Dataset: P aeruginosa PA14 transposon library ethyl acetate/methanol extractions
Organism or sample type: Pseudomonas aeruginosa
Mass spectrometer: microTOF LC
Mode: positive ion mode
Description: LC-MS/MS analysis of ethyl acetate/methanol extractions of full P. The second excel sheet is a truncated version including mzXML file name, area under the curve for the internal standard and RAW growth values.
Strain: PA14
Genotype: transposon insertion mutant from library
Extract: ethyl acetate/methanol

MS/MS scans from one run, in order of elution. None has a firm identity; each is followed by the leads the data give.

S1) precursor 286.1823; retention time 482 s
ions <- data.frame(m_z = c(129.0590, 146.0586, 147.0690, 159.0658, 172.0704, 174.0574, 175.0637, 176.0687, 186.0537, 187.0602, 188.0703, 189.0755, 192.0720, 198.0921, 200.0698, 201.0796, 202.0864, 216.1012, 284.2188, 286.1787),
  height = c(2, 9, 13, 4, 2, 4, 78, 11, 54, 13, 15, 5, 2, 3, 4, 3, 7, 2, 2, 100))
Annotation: Likely calcium adduct ion: CaC15H29NNa+. (p = 0.79)

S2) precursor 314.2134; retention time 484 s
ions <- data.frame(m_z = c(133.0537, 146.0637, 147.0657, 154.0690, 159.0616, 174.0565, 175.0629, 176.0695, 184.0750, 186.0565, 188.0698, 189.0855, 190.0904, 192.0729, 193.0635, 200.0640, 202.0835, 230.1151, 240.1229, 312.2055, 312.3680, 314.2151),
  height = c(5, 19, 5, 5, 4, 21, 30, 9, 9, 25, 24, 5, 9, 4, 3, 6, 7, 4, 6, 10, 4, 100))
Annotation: Ion C20H28NO2+, likely [M+H]+ of C20H27NO2; structure open. (p = 0.72).
Assigned peaks: 314.2151: C20H28NO2+ precursor | 230.1151: C14H16NO2+ loss of C6H12 | 188.0698: C11H10NO2+ | 186.0565: C11H8NO2+ | 184.0750: C12H10NO+ | 176.0695: C10H10NO2+ | 174.0565: C10H8NO2+

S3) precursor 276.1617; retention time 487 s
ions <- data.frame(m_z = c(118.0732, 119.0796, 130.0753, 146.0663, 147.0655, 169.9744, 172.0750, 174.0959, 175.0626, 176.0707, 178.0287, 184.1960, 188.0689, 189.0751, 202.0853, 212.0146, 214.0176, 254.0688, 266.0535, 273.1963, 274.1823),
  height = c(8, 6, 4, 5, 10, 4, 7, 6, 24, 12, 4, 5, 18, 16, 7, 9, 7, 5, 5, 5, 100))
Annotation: Ion formula probably C16H22NO3+. This scan alone may not settle the call. Some main peaks are unassigned, so the spectrum may be mixed.
